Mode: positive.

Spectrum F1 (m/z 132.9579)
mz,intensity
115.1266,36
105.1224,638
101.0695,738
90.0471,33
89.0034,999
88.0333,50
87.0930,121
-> Likely inorganic or metal-containing ion. This scan alone may not settle the call. (p = 0.66). tR 10.3 min.

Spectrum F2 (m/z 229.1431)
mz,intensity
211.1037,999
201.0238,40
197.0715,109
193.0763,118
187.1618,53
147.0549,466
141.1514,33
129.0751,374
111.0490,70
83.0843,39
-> Best ion formula, uncertain: C12H21O4+. This scan alone may not settle the call. Much of the strong signal is not assigned to this ion. tR 10.3 min.

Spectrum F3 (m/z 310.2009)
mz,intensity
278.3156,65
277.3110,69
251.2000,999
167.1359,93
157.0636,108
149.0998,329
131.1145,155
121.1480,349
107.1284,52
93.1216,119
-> Best ion formula, uncertain: C15H29NNaO4+. This ion alone may not settle the call. tR 10.3 min.

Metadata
Organism: Homo sapiens
Instrument: LTQ Orbitrap Velos (Thermo Scientific)
Preparation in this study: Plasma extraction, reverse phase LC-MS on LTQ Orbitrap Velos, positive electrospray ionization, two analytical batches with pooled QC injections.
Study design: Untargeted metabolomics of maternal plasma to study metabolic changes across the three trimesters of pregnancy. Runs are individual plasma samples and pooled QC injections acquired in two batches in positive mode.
Material: maternal plasma
Study: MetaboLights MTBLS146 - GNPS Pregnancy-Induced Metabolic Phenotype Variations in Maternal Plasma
